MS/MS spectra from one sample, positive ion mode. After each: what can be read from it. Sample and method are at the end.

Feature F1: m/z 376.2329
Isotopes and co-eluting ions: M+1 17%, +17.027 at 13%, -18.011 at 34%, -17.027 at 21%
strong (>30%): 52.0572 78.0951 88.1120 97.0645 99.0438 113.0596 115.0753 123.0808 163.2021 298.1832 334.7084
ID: Tentative composition C18H34NO7+. (p = 0.67). Retention 3.5 min. CE 30.
Peak assignments: 123.0808 C8H11O+; 115.0753 C6H11O2+; 113.0596 C6H9O2+; 99.0438 C5H7O2+; 97.0645 C6H9O+; 88.1120 C5H14N+

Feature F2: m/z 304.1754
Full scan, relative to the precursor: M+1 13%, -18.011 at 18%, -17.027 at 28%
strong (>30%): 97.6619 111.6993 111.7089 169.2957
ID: Tentative composition C14H26NO6+. This scan alone may not settle the call. Much of the strong signal is not assigned to this ion. Retention 3.5 min. CE 30.

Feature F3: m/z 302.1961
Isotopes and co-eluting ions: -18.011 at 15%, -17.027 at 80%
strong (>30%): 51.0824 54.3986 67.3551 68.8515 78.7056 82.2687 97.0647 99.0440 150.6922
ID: Ion formula C15H28NO5+; adduct and structure open. Much of the strong signal is not assigned to this ion. Retention 3.5 min. CE 30.

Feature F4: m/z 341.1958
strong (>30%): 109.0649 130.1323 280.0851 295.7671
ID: Tentative composition C18H29O6+. This ion alone may not settle the call. The spectrum may be mixed. Retention 3.5 min. CE 30.

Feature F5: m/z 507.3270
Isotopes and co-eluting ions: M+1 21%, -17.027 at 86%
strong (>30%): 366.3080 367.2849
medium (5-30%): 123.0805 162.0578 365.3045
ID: Ion formula C25H49NO7P+; adduct and structure open. The selected precursor is its M+1 isotope peak. (p = 0.96). Retention 3.5 min. CE 30.

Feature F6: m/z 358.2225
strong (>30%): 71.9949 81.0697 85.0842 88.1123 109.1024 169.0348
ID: Tentative composition C18H32NO6+. This scan alone may not settle the call. The spectrum may be mixed. Retention 3.5 min. CE 30.

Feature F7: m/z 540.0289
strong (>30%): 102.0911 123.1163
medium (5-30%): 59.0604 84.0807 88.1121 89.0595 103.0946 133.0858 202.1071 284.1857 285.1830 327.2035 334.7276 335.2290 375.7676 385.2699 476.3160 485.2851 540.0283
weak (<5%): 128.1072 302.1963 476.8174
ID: Reads as multiply charged ion. This ion alone may not settle the call. (p = 0.90) The spectrum may be mixed. Retention 3.5 min. CE 30.

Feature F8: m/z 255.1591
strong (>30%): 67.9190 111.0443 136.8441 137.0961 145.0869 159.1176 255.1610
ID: Tentative composition C14H23O4+. This scan alone may not settle the call. The spectrum may be mixed. Retention 3.5 min. CE 30.

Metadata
Sample origin: Caenorhabditis elegans
Instrument: Thermo Orbitrap ID-X Tribrid
Genotype: osm-8(dr170) mutant
Material: whole worms (day 1 adults)
Method: positive mode lipidomics, C18
Medium: NGM plates with OP50, 51 mM NaCl
Time: day 1 adult
Sample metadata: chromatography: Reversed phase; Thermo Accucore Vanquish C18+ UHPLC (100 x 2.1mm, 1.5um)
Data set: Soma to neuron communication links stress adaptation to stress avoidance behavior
